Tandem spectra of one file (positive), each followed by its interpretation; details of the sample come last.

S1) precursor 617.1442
strong (>30%): 617.1478 [precursor] 453.0796 [C21H18NaO10+]
medium (5-30%): 138.0549 599.1384 [C27H28NaO14+ (H2O lost)] 435.0690 [C21H16NaO9+] 381.0589 349.0331 [C17H10NaO7+] 333.0367 [C17H10NaO6+] 471.0900 [C21H20NaO11+] 166.0499 351.0470 [C17H12NaO7+] 139.0586 321.0370 [C16H10NaO6+] 212.0563 167.0536 194.0448 497.1045 [C23H22NaO11+] 379.0417 [C18H12NaO8+]
ID: Likely 2''-O-rhamnosylisoorietin, CC1OC(OC2C(c3c(O)cc4oc(-c5ccc(O)c(O)c5)cc(=O)c4c3O)OC(CO)C(O)C2O)C(O)C(O)C1O or a close isomer (C27H30O15, [M+Na]+). Confidence 0.77. tR 2.8 min.
Chance of each structure for C27H30O15 [M+Na]+: 2''-O-rhamnosylisoorietin, CC1OC(OC2C(c3c(O)cc4oc(-c5ccc(O)c(O)c5)cc(=O)c4c3O)OC(CO)C(O)C2O)C(O)C(O)C1O: 0.11 | none of these: 0.89

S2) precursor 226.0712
strong (>30%): 138.0550 [C7H8NO2+ (C3H4O3 lost)] 166.0500 [C8H8NO3+ (C2H4O2 lost)]
medium (5-30%): 194.0448 [C9H8NO4+ (CH4O lost)] 110.0601 [C6H8NO+] 208.0604 [C10H10NO4+ (H2O lost)] 226.0711 [precursor]
weak (<5%): 123.0440 139.0628 122.0600
ID: Tentatively HDMBOA, COc1ccc2c(c1)OC(O)C(=O)N2OC (C10H11NO5, [M+H]+). Confidence 0.65. tR 2.6 min.
Chance of each structure for C10H11NO5 [M+H]+: HDMBOA, COc1ccc2c(c1)OC(O)C(=O)N2OC: 0.65 | COC(=O)C(=O)Nc1cc(OC)ccc1O (in silico): 0.03 | none of these: 0.32

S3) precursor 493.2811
strong (>30%): 493.2811 [precursor] 265.0857 [C17H13O3+]
medium (5-30%): 155.1180 [C8H15N2O+] 251.0701 [C16H11O3+] 229.2024 [C11H25N4O+] 464.2545 [C27H34N3O4+ (CH3N lost)] 119.0492 [C8H7O+] 98.0964 [C6H12N+] 120.0570 [C8H8O+•] 450.2385 [C26H32N3O4+ (C2H5N lost)] 476.2547 [C28H34N3O4+ (NH3 lost)]
weak (<5%): 214.1916 [C11H24N3O+] 112.1121 [C7H14N+] 322.1434 [C20H20NO3+] 100.0757 [C5H10NO+] 212.1758 [C11H22N3O+] 84.0809 [C5H10N+] 129.1386 [C7H17N2+]
ID: [M+H]+ of C28H36N4O4; a weak lead is O=C1C2c3cc(ccc3OC2c2ccc(O)cc2)C2CC(O)=NCCCN1CCCCNCCCN2 or something close to it. Confidence 0.52. tR 2.7 min.
Chance of each structure for C28H36N4O4 [M+H]+: O=C1C2c3cc(ccc3OC2c2ccc(O)cc2)C2CC(O)=NCCCN1CCCCNCCCN2: 0.35 | O=C1CC2NCCCNCCCCN(CCCN1)C(=O)C=Cc1ccc(O)c(c1)Oc1ccc2cc1: 0.12 | O=C1CC2NCCCNCCCCN(CCCN1)C(=O)C1c3c(cccc32)OC1c1ccc(O)cc1: 0.11 | O=C1CC2NCCCCNCCCN(CCCN1)C(=O)C1c3cc2ccc3OC1c1ccc(O)cc1: 0.06 | none of these: 0.36

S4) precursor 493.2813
strong (>30%): 493.2811 [precursor] 265.0857 [C17H13O3+]
medium (5-30%): 155.1179 [C8H15N2O+] 251.0702 [C16H11O3+] 229.2024 [C11H25N4O+] 98.0964 [C6H12N+] 464.2544 [C27H34N3O4+ (CH3N lost)] 119.0492 [C8H7O+] 120.0570 [C8H8O+•] 112.1121 [C7H14N+] 100.0757 [C5H10NO+] 450.2387 [C26H32N3O4+ (C2H5N lost)] 322.1434 [C20H20NO3+]
weak (<5%): 214.1915 [C11H24N3O+] 476.2540 [C28H34N3O4+ (NH3 lost)] 212.1757 [C11H22N3O+] 84.0809 [C5H10N+] 129.1387 [C7H17N2+]
ID: [M+H]+ of C28H36N4O4; a weak lead is O=C1C2c3cc(ccc3OC2c2ccc(O)cc2)C2CC(O)=NCCCN1CCCCNCCCN2 or something close to it. Confidence 0.52. tR 2.5 min.
Chance of each structure for C28H36N4O4 [M+H]+: O=C1C2c3cc(ccc3OC2c2ccc(O)cc2)C2CC(O)=NCCCN1CCCCNCCCN2: 0.35 | O=C1CC2NCCCNCCCCN(CCCN1)C(=O)C=Cc1ccc(O)c(c1)Oc1ccc2cc1: 0.12 | O=C1CC2NCCCNCCCCN(CCCN1)C(=O)C1c3c(cccc32)OC1c1ccc(O)cc1: 0.11 | O=C1CC2NCCCCNCCCN(CCCN1)C(=O)C1c3cc2ccc3OC1c1ccc(O)cc1: 0.06 | none of these: 0.36

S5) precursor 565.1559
strong (>30%): 511.1232 [C26H23O11+ (3 H2O lost)] 529.1336 [C26H25O12+ (2 H2O lost)] 421.0923 [C23H17O8+] 395.0761 353.0658 [C19H13O7+] 493.1114 [C26H21O10+ (H8O4 lost)] 379.0812 391.0804 365.0648 467.0968 [C24H19O10+ (C2H10O4 lost)] 475.1046 [C26H19O9+ (H10O5 lost)] 485.1084 [C24H21O11+ (C2H8O3 lost)] 439.1027 [C23H19O9+]
medium (5-30%): 449.0872 [C24H17O9+] 425.0875 403.0804 [C23H15O7+] 323.0543 [C18H11O6+] 409.0952
ID: [M+H]+ of C26H28O14; a weak lead is CC1OC(c2c(O)c(C3OCC(O)C(O)C3O)c3oc(-c4ccc(O)c(O)c4)cc(=O)c3c2O)C(O)C(O)C1O or something close to it. Confidence 0.50. tR 2.5 min.
Chance of each structure for C26H28O14 [M+H]+: CC1OC(c2c(O)c(C3OCC(O)C(O)C3O)c3oc(-c4ccc(O)c(O)c4)cc(=O)c3c2O)C(O)C(O)C1O: 0.17 | CC1OC(c2c(O)c(C3OCC(O)C(O)C3O)c(O)c3c(=O)cc(-c4ccc(O)c(O)c4)oc23)C(O)C(O)C1O: 0.10 | none of these: 0.73

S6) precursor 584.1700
strong (>30%): 166.0500 [C8H8NO3+]
medium (5-30%): 194.0449 [C9H8NO4+] 138.0550 [C7H8NO2+] 127.0390 [C6H7O3+] 145.0496 [C6H9O4+]
weak (<5%): 110.0601 [C6H8NO+] 123.0441 122.0601
ID: Best ion formula, uncertain: C24H30N3O14+. Confidence 0.50. tR 2.8 min.

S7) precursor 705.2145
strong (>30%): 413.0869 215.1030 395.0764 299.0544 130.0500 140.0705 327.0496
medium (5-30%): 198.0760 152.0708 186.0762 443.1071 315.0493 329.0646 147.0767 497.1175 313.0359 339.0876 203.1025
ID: Fragments with one fitting formula: 152.0708 C8H10NO2+, 147.0767 C5H11N2O3+, 140.0705 C7H10NO2+, 130.0500 C5H8NO3+. tR 2.5 min.

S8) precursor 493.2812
strong (>30%): 493.2811 [precursor] 265.0857 [C17H13O3+]
medium (5-30%): 155.1180 [C8H15N2O+] 251.0703 [C16H11O3+] 229.2025 [C11H25N4O+] 98.0965 [C6H12N+] 464.2547 [C27H34N3O4+ (CH3N lost)] 119.0492 [C8H7O+] 120.0570 [C8H8O+•] 100.0757 [C5H10NO+] 322.1437 [C20H20NO3+] 450.2379 [C26H32N3O4+ (C2H5N lost)]
weak (<5%): 214.1915 [C11H24N3O+] 476.2540 [C28H34N3O4+ (NH3 lost)] 112.1122 [C7H14N+] 84.0809 [C5H10N+] 212.1759 [C11H22N3O+] 419.1972 [C25H27N2O4+ (C3H10N2 lost)]
ID: [M+H]+ of C28H36N4O4; a weak lead is O=C1C2c3cc(ccc3OC2c2ccc(O)cc2)C2CC(O)=NCCCN1CCCCNCCCN2 or something close to it. Confidence 0.52. tR 2.8 min.
Chance of each structure for C28H36N4O4 [M+H]+: O=C1C2c3cc(ccc3OC2c2ccc(O)cc2)C2CC(O)=NCCCN1CCCCNCCCN2: 0.35 | O=C1CC2NCCCNCCCCN(CCCN1)C(=O)C=Cc1ccc(O)c(c1)Oc1ccc2cc1: 0.12 | O=C1CC2NCCCNCCCCN(CCCN1)C(=O)C1c3c(cccc32)OC1c1ccc(O)cc1: 0.11 | O=C1CC2NCCCCNCCCN(CCCN1)C(=O)C1c3cc2ccc3OC1c1ccc(O)cc1: 0.06 | none of these: 0.36

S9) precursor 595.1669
strong (>30%): 151.0391 [C8H7O3+] 121.0286 [C7H5O2+]
medium (5-30%): 397.0928 [C21H17O8+] 367.0814 [C20H15O7+] 379.0832 409.0933 169.0497 [C8H9O4+] 325.0692 391.0820 265.0709 [C13H13O6+] 166.0503 439.1040 343.0833 559.1479 313.0693 [C17H13O6+] 351.0877 [C20H15O6+] 541.1346 [C27H25O12+ (3 H2O lost)] 415.1021 [C21H19O9+]
ID: Best ion formula, uncertain: C27H31O15+. A better scan would help confirm this. Confidence 0.80. tR 2.4 min.

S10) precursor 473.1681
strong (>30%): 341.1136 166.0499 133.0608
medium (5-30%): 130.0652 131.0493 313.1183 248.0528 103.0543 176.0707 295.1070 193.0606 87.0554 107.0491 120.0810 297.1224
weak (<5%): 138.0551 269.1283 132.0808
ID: Fragments with one fitting formula: 130.0652 C9H8N+, 120.0810 C8H10N+, 107.0491 C7H7O+, 103.0543 C8H7+, 87.0554 C3H7N2O+. Possible markers: 130.0652 (indole methylene). tR 2.6 min.

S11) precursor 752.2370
strong (>30%): 230.1025 [C10H16NO5+] 212.0921 [C10H14NO4+]
medium (5-30%): 313.0697 [C17H13O6+] 329.0660 [C17H13O7+] 341.0661 [C18H13O7+] 588.1708 [C28H30NO13+] 343.0810 [C18H15O7+] 427.1031 [C22H19O9+] 526.1374 409.0921 [C22H17O8+] 327.0497 [C17H11O7+] 570.1611 [C28H28NO12+] 376.1609 [C16H26NO9+] 85.0286 [C4H5O2+] 472.1204 382.0938 [C20H16NO7+] 552.1479
weak (<5%): 144.0656 [C6H10NO3+]
ID: Best ion formula, uncertain: C34H42NO18+. Confidence 0.56. tR 2.5 min.

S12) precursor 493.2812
strong (>30%): 493.2811 [precursor] 265.0857 [C17H13O3+]
medium (5-30%): 155.1180 [C8H15N2O+] 251.0702 [C16H11O3+] 229.2024 [C11H25N4O+] 119.0492 [C8H7O+] 464.2546 [C27H34N3O4+ (CH3N lost)] 98.0965 [C6H12N+] 120.0570 [C8H8O+•] 112.1121 [C7H14N+] 450.2392 [C26H32N3O4+ (C2H5N lost)] 100.0757 [C5H10NO+]
weak (<5%): 322.1436 [C20H20NO3+] 214.1915 [C11H24N3O+] 476.2549 [C28H34N3O4+ (NH3 lost)] 129.1387 [C7H17N2+] 212.1760 [C11H22N3O+] 84.0809 [C5H10N+]
ID: [M+H]+ of C28H36N4O4; a weak lead is O=C1C2c3cc(ccc3OC2c2ccc(O)cc2)C2CC(O)=NCCCN1CCCCNCCCN2 or something close to it. Confidence 0.52. tR 2.6 min.
Chance of each structure for C28H36N4O4 [M+H]+: O=C1C2c3cc(ccc3OC2c2ccc(O)cc2)C2CC(O)=NCCCN1CCCCNCCCN2: 0.35 | O=C1CC2NCCCNCCCCN(CCCN1)C(=O)C=Cc1ccc(O)c(c1)Oc1ccc2cc1: 0.12 | O=C1CC2NCCCNCCCCN(CCCN1)C(=O)C1c3c(cccc32)OC1c1ccc(O)cc1: 0.11 | O=C1CC2NCCCCNCCCN(CCCN1)C(=O)C1c3cc2ccc3OC1c1ccc(O)cc1: 0.06 | none of these: 0.36

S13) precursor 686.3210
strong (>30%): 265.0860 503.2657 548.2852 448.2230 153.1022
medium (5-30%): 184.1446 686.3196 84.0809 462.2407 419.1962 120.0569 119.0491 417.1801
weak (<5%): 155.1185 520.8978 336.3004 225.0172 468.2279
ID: Fragments with one fitting formula: 153.1022 C8H13N2O+, 84.0809 C5H10N+. Possible markers: 84.0809 (lysine or pipecolate immonium). tR 2.6 min.

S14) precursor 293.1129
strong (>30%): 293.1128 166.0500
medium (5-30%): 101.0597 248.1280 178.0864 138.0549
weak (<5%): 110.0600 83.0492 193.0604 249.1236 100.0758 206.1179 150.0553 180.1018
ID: Tentative formulas, best first: C14H17N2O5+, score 0.90. Top candidate: [M+H]+ of C14H16N2O5. If C14H17N2O5+: main product ions: 178.0864 C10H12NO2+, 166.0500 C8H8NO3+, 138.0549 C7H8NO2+, 110.0600 C6H8NO+, 101.0597 C5H9O2+, 83.0492 C5H7O+. tR 2.7 min.

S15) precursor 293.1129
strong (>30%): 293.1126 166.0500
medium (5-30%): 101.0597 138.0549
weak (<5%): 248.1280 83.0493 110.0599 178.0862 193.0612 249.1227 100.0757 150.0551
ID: Tentative formulas, best first: C14H17N2O5+, score 0.89. Top candidate: [M+H]+ of C14H16N2O5. If C14H17N2O5+: fragments: 193.0612 C9H9N2O3+, 178.0862 C10H12NO2+, 166.0500 C8H8NO3+, 138.0549 C7H8NO2+, 110.0599 C6H8NO+, 101.0597 C5H9O2+, 83.0493 C5H7O+. tR 2.6 min.

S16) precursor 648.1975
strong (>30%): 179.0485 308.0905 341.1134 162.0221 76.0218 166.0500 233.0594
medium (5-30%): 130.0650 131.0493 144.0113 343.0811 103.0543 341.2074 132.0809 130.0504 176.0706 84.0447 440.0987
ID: Fragments with one fitting formula: 132.0809 C9H10N+, 130.0650 C9H8N+, 130.0504 C5H8NO3+, 103.0543 C8H7+, 84.0447 C4H6NO+. Possible markers: 130.0650 (indole methylene). tR 2.7 min.

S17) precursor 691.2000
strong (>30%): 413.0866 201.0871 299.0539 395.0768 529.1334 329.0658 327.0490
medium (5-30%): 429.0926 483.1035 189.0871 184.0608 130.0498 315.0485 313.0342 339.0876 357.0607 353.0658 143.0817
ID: Fragments with one fitting formula: 143.0817 C6H11N2O2+, 130.0498 C5H8NO3+. tR 2.5 min.

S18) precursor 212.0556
strong (>30%): 166.0500 [C8H8NO3+ (CH2O2 lost)] 194.0448 [C9H8NO4+ (H2O lost)] 110.0601 [C6H8NO+]
medium (5-30%): 95.0492 [C6H7O+] 138.0551 [C7H8NO2+ (C2H2O3 lost)] 123.0440 [C7H7O2+ (C2H3NO3 lost)] 122.0600 [C7H8NO+ (C2H2O4 lost)] 151.0265
weak (<5%): 149.0481 139.0390 [C7H7O3+ (C2H3NO2 lost)] 95.0363 141.0546
ID: Likely DIMBOA, COc1ccc2c(c1)OC(O)C(=O)N2O (C9H9NO5, [M+H]+). Likely class: Benzoxazines. Confidence 0.80. tR 2.7 min.
Chance of each structure for C9H9NO5 [M+H]+: DIMBOA, COc1ccc2c(c1)OC(O)C(=O)N2O: 0.80 | none of these: 0.20

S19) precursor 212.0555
strong (>30%): 166.0499 [C8H8NO3+ (CH2O2 lost)] 194.0448 [C9H8NO4+ (H2O lost)] 110.0601 [C6H8NO+]
medium (5-30%): 95.0491 [C6H7O+] 138.0550 [C7H8NO2+ (C2H2O3 lost)] 123.0440 [C7H7O2+ (C2H3NO3 lost)] 122.0600 [C7H8NO+ (C2H2O4 lost)] 151.0267 149.0472
weak (<5%): 95.0367 165.0421
ID: Likely DIMBOA, COc1ccc2c(c1)OC(O)C(=O)N2O (C9H9NO5, [M+H]+). Likely class: Benzoxazines. Confidence 0.80. tR 2.5 min.
Chance of each structure for C9H9NO5 [M+H]+: DIMBOA, COc1ccc2c(c1)OC(O)C(=O)N2O: 0.80 | none of these: 0.20

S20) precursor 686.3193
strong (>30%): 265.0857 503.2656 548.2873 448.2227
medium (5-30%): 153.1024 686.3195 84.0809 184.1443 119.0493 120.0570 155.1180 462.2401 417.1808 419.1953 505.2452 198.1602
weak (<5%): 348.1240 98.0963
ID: Fragments with one fitting formula: 155.1180 C8H15N2O+, 153.1024 C8H13N2O+, 84.0809 C5H10N+. Possible markers: 84.0809 (lysine or pipecolate immonium). Tentative formulas, best first: C37H44N5O8+, score 0.14. tR 2.7 min.

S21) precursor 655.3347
strong (>30%): 655.3337 [precursor] 265.0856 [C17H13O3+]
medium (5-30%): 619.3137 [C34H43N4O7+ (2 H2O lost)] 155.1177 [C8H15N2O+] 559.2910 637.3228 [C34H45N4O8+ (H2O lost)] 251.0699 [C16H11O3+] 517.2793 84.0809 [C5H10N+] 493.2801 462.2386 [C27H32N3O4+] 153.1024 [C8H13N2O+] 120.0570 [C8H8O+•] 119.0495 [C8H7O+]
weak (<5%): 419.1982 [C25H27N2O4+] 601.2917 110.0960 [C7H12N+] 184.1443 [C9H18N3O+]
ID: Likely formula C34H46N4O9 ([M+H]+, ion C34H47N4O9+). Confidence 0.74. tR 2.5 min.

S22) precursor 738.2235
strong (>30%): 230.1025 [C10H16NO5+] 413.0867 [C21H17O9+] 299.0546 [C16H11O6+] 314.0653 [C16H12NO6+] 329.0652 [C17H13O7+] 368.0768 [C19H14NO7+] 327.0492 [C17H11O7+] 395.0770 [C21H15O8+] 430.1125 [C21H20NO9+] 85.0285 [C4H5O2+] 315.0491 [C16H11O7+] 86.0603 [C4H8NO+] 394.0933 [C21H16NO7+]
medium (5-30%): 313.0334 [C16H9O7+] 339.0497 [C18H11O7+] 207.0650 [C11H11O4+] 287.0544 [C15H11O6+] 248.1136 [C10H18NO6+]
ID: Likely formula C33H39NO18 ([M+H]+, ion C33H40NO18+). Confidence 0.89. tR 2.4 min.

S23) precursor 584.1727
strong (>30%): 166.0500 [C8H8NO3+]
medium (5-30%): 194.0448 [C9H8NO4+] 138.0550 [C7H8NO2+] 127.0390 [C6H7O3+] 145.0494 [C6H9O4+]
weak (<5%): 110.0601 [C6H8NO+] 123.0443 122.0601 447.3473
ID: Best ion formula, uncertain: C24H30N3O14+. Confidence 0.50. tR 2.8 min.

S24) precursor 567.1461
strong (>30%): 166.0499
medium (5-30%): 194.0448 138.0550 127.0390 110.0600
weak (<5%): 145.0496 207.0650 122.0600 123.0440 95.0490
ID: Tentative formulas, best first: C24H27N2O14+, score 0.55. If C24H27N2O14+: assigned ions: 194.0448 C9H8NO4+, 166.0499 C8H8NO3+, 145.0496 C6H9O4+, 138.0550 C7H8NO2+, 127.0390 C6H7O3+, 110.0600 C6H8NO+. tR 2.8 min.

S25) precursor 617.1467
strong (>30%): 617.1479 [precursor] 453.0791 [C21H18NaO10+]
medium (5-30%): 435.0703 [C21H16NaO9+] 599.1341 381.0588 [C18H14NaO8+] 321.0376 [C16H10NaO6+] 349.0319 [C17H10NaO7+] 351.0470 [C17H12NaO7+]
weak (<5%): 471.0874 379.0419 [C18H12NaO8+] 333.0375 [C17H10NaO6+] 441.0783 [C20H18NaO10+] 497.1036 [C23H22NaO11+] 138.0547 194.0454 454.4548
ID: Likely 2''-O-rhamnosylisoorietin, CC1OC(OC2C(c3c(O)cc4oc(-c5ccc(O)c(O)c5)cc(=O)c4c3O)OC(CO)C(O)C2O)C(O)C(O)C1O or a close isomer (C27H30O15, [M+Na]+). Confidence 0.77. tR 2.8 min.
Chance of each structure for C27H30O15 [M+Na]+: 2''-O-rhamnosylisoorietin, CC1OC(OC2C(c3c(O)cc4oc(-c5ccc(O)c(O)c5)cc(=O)c4c3O)OC(CO)C(O)C2O)C(O)C(O)C1O: 0.11 | none of these: 0.89

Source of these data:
Organism: Zea mays
Acquired on: Q-Exactive
Preparation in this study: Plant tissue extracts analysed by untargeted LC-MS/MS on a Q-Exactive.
This injection: treatment: uninoculated control; material: sprout; time: time point T4
Dataset: Corn Time Laps II
